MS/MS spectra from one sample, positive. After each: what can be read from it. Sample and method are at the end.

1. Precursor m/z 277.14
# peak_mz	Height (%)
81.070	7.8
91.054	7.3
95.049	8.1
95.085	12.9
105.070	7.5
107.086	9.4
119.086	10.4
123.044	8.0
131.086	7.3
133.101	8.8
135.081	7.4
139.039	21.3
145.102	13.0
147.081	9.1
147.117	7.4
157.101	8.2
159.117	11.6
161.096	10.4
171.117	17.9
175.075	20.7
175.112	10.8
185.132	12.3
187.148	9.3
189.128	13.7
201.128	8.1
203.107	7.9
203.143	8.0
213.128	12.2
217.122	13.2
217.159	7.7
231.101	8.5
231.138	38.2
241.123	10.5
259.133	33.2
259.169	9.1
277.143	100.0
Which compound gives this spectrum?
Small ions: 139.039 C7H7O3+, 119.086 C9H11+, 95.085 C7H11+. No confident formula. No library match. Eluted at 7.4 min.

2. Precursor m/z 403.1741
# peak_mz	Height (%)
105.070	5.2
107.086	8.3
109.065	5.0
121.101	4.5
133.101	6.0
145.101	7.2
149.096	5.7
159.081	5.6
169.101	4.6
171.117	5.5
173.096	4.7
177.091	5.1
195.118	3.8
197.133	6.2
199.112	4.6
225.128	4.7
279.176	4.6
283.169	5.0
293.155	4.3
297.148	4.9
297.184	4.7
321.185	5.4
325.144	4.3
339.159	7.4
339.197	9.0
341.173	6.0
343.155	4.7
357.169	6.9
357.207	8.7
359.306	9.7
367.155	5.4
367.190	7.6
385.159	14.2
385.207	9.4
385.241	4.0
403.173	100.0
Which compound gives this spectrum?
Small ions: 149.096 C10H13O+, 133.101 C10H13+, 107.086 C8H11+. No confident formula. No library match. Eluted at 7.1 min.

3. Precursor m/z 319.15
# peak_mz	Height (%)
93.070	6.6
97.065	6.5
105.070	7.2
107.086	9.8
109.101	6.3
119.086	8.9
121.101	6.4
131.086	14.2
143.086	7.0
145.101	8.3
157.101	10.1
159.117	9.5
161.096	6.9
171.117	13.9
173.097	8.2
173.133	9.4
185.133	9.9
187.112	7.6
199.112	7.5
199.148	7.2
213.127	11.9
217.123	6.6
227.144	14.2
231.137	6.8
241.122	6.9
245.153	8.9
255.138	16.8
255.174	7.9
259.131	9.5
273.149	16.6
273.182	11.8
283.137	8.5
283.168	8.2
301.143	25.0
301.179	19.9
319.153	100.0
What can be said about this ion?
Small ions: 159.117 C12H15+, 131.086 C10H11+, 107.086 C8H11+. No confident formula. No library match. Eluted at 7.1 min.

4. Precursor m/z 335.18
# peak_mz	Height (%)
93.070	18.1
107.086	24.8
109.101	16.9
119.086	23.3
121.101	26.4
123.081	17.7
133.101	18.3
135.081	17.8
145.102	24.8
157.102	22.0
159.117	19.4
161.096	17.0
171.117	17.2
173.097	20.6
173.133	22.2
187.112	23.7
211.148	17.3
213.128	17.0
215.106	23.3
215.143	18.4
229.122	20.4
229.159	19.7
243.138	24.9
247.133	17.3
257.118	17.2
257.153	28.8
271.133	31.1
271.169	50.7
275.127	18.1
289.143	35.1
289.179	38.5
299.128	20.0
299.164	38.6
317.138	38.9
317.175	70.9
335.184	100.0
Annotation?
Reads as calcium adduct ion (CaC14H33NO3S+). Estimated probability 0.58. Eluted at 7.1 min.

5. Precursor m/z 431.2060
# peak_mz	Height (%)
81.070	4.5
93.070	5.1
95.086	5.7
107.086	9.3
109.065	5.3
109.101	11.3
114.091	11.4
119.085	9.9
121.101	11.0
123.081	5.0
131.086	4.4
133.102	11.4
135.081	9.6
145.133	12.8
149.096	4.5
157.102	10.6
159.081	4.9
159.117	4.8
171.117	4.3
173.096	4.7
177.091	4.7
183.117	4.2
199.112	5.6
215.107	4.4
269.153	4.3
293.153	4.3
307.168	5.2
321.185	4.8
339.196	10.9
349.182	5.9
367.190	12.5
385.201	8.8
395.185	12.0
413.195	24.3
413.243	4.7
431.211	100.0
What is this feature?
Small ions: 133.102 C10H13+, 114.091 C6H12NO+, 109.101 C8H13+. No confident formula. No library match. Eluted at 7.3 min.

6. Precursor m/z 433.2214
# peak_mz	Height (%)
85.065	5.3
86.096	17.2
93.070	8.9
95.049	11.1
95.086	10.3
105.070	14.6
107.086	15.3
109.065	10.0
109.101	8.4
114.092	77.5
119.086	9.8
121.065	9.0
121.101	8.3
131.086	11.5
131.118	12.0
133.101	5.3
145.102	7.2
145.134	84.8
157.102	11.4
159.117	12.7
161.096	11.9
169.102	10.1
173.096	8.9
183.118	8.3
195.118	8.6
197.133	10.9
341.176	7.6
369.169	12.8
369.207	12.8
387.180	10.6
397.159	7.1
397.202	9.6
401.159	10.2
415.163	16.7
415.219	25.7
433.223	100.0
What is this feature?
Small ions: 145.134 C7H17N2O+, 114.092 C6H12NO+, 86.096 C5H12N+. Often a marker: 86.096 (leucine or isoleucine immonium); isomers are possible. No confident formula. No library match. Eluted at 7.2 min.

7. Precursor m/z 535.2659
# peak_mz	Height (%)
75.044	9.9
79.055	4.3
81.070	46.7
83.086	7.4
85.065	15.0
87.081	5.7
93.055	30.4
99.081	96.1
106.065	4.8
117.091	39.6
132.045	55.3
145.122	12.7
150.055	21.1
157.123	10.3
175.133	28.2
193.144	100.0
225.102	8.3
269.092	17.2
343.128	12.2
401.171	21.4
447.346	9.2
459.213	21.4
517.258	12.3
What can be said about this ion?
Small ions: 117.091 C6H13O2+, 99.081 C6H11O+, 81.070 C6H9+. No confident formula. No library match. Eluted at 7.3 min.

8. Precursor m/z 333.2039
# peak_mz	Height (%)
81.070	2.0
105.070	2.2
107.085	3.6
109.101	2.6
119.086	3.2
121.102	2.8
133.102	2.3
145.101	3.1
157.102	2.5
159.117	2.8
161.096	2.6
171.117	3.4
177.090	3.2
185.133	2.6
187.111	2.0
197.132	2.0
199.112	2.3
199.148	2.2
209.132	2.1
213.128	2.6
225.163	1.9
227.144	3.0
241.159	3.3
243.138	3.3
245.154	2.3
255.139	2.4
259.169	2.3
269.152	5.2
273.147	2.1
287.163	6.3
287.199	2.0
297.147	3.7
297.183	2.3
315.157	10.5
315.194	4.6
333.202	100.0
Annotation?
Small ions: 171.117 C13H15+, 119.086 C9H11+, 107.085 C8H11+. No confident formula. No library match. Eluted at 7.3 min.

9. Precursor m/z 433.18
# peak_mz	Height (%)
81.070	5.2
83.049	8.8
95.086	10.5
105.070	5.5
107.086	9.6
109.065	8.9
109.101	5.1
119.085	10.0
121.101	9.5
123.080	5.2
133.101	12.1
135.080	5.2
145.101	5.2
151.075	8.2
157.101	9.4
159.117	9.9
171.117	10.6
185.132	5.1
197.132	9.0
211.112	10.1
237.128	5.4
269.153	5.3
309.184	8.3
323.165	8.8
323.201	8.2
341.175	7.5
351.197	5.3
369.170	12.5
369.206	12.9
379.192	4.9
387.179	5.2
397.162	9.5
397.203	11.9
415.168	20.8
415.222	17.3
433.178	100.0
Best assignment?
Small ions: 171.117 C13H15+, 133.101 C10H13+, 95.086 C7H11+. No confident formula. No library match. Eluted at 7.1 min.

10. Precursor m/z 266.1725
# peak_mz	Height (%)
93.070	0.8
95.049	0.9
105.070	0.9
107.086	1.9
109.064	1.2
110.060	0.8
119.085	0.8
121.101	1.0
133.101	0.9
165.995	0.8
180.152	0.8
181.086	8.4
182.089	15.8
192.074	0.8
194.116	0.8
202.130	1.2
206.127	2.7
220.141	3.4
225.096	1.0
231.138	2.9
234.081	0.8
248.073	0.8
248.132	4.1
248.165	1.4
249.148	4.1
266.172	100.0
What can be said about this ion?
No confident formula. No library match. Eluted at 7.3 min.

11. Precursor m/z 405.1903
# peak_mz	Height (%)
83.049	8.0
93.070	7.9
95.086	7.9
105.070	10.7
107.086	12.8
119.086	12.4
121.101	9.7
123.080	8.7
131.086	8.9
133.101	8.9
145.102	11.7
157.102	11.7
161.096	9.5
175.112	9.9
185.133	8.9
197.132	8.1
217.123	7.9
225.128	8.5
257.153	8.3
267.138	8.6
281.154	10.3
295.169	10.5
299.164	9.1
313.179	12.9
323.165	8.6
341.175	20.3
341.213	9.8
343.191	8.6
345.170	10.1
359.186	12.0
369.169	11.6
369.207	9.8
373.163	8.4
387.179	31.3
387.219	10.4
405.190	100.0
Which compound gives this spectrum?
Small ions: 119.086 C9H11+, 107.086 C8H11+, 105.070 C8H9+. No confident formula. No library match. Eluted at 7.3 min.

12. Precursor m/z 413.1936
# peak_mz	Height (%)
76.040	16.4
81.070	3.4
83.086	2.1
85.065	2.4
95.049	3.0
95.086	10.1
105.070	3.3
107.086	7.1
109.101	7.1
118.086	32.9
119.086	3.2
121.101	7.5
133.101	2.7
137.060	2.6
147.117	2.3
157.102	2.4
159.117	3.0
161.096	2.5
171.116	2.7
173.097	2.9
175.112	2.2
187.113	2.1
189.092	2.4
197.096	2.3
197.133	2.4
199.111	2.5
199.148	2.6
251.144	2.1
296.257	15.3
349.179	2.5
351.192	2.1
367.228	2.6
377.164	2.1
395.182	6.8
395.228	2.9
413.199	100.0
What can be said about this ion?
Small ions: 118.086 C5H12NO2+, 95.086 C7H11+, 76.040 C2H6NO2+. No confident formula. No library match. Eluted at 7.4 min.

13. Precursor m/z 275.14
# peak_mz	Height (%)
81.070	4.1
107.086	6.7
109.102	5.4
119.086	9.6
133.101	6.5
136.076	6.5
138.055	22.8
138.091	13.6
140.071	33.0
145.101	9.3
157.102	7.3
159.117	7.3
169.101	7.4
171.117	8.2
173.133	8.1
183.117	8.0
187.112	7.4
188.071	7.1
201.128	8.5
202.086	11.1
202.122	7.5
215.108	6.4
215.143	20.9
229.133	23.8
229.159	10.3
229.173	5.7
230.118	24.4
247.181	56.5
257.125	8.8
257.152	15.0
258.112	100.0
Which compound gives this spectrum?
Small ions: 140.071 C7H10NO2+, 138.055 C7H8NO2+, 119.086 C9H11+. No confident formula. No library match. Eluted at 7.2 min.

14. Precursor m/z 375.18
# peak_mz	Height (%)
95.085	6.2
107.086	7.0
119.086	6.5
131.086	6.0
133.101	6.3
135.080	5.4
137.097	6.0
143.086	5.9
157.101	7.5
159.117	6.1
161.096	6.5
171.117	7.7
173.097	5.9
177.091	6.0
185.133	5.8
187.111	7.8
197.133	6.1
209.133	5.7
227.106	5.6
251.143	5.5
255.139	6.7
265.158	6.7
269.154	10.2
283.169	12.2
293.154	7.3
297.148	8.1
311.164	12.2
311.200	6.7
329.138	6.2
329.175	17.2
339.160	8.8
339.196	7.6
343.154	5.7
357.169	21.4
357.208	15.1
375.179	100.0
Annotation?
Small ions: 171.117 C13H15+, 119.086 C9H11+, 107.086 C8H11+. No confident formula. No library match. Eluted at 7.1 min.

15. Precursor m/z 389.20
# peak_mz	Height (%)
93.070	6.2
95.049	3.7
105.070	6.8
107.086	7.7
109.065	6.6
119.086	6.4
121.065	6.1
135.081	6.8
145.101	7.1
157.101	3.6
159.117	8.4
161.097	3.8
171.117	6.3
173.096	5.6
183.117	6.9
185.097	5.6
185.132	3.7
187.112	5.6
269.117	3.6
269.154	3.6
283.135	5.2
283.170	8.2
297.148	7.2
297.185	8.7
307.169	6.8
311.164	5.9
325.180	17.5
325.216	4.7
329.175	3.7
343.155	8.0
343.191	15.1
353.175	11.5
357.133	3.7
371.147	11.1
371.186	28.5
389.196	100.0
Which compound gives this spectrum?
Likely metal adduct ion. Estimated probability 0.61. Eluted at 7.1 min.

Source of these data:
Source given for the study: environmental samples
Mass spectrometer: Q Exactive
Material: seawater dissolved organic matter
Extract: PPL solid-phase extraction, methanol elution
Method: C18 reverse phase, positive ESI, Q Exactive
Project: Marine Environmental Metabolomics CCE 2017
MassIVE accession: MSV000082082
